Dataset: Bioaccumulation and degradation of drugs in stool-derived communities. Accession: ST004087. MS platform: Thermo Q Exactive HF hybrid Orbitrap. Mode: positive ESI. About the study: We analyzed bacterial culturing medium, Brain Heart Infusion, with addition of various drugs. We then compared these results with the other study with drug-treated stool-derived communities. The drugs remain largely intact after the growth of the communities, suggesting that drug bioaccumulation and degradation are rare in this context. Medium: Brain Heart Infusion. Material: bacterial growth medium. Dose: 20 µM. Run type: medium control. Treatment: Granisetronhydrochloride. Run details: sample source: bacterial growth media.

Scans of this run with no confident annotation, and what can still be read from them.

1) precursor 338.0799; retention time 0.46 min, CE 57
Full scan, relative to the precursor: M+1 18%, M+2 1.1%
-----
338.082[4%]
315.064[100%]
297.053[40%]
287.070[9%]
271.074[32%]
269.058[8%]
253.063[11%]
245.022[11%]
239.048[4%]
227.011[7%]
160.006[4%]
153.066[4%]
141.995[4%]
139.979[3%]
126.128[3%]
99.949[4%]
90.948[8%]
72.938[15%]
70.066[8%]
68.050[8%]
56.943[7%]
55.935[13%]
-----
Likely iron adduct ion: FeC13H20N3O4+.

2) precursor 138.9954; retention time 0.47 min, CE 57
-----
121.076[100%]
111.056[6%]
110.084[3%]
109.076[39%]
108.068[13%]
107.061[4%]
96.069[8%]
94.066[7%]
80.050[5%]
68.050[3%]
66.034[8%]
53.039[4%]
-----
No formula scored well. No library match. The spectrum may be mixed.

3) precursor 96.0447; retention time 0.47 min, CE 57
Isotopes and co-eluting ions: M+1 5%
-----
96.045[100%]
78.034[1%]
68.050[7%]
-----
[M+H]+ of C5H5NO; best candidate, uncertain: 3-hydroxypyridine, Oc1cccnc1.
Chance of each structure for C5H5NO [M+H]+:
- 3-hydroxypyridine, Oc1cccnc1 0.52
- 4-Pyridinol, O=c1cc[nH]cc1 0.10
- other 0.38
Peaks:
- 96.045: C5H6NO+ (precursor)
- 78.034: C5H4N+ (H2O lost)
- 68.050: C4H6N+ (CO lost)

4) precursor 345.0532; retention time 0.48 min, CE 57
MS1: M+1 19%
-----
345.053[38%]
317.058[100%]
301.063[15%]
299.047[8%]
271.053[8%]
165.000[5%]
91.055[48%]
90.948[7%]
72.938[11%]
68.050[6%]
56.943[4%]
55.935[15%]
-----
Mass differences fit CO to 317.058, CO2 to 301.063. Small ions: 91.055 C7H7+, 68.050 C4H6N+. Commonly read as 91.055 (benzyl or tropylium), though other structures fit. No formula scored well. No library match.

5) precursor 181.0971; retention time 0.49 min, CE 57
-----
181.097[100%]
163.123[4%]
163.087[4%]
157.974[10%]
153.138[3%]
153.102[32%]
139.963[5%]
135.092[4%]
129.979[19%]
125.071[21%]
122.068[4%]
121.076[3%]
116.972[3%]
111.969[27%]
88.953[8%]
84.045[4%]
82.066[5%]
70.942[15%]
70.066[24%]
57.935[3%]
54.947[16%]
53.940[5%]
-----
Tentative composition C9H13N2O2+. The spectrum may be mixed.

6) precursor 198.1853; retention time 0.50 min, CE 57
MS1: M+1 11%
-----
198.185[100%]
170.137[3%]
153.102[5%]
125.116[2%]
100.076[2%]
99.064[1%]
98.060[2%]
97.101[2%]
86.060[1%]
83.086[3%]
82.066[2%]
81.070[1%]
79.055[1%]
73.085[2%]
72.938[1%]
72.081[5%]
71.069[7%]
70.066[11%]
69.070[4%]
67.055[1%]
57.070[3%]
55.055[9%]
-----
[M+H]+ of C12H23NO; best candidate, uncertain: Azacyclotridecan-2-one, O=C1CCCCCCCCCCCN1.
Chance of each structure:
- Azacyclotridecan-2-one, O=C1CCCCCCCCCCCN1 as [M+H]+ 0.60
- 5-aminododecanoic acid, CCCCCCCC(N)CCCC(=O)O as [M+H-H2O]+ 0.03
- other 0.37
Peaks:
- 198.185: C12H24NO+ (precursor)
- 100.076: C5H10NO+ (C7H14 lost)
- 98.060: C5H8NO+ (C7H16 lost)
- 97.101: C7H13+ (C5H11NO lost)
- 86.060: C4H8NO+ (C8H16 lost)
- 83.086: C6H11+ (C6H13NO lost)
- 82.066: C5H8N+ (C7H16O lost)
- 81.070: C6H9+ (C6H15NO lost)
- 79.055: C6H7+ (C6H17NO lost)
- 72.081: C4H10N+ (C8H14O lost)
- 70.066: C4H8N+ (C8H16O lost)
- 69.070: C5H9+ (C7H15NO lost)
- 67.055: C5H7+ (C7H17NO lost)
- 57.070: C4H9+ (C8H15NO lost)
- 55.055: C4H7+ (C8H17NO lost)

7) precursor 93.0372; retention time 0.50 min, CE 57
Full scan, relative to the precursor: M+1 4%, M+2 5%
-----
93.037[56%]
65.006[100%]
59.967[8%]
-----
[M+H]+ of C3H8OS; best candidate, uncertain: 1-methylsulfinylethane, CCS(C)=O.
Chance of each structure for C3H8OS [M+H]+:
- 1-methylsulfinylethane, CCS(C)=O 0.51
- other 0.49
Peaks:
- 93.037: C3H9OS+ (precursor)
- 65.006: CH5OS+ (C2H4 lost)

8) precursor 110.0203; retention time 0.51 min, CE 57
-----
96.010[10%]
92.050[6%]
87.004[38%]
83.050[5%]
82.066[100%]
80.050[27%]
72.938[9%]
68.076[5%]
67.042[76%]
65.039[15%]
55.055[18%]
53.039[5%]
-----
Likely magnesium adduct ion: MgC2H4N3O+. This scan alone may not settle the call. The spectrum may be mixed.
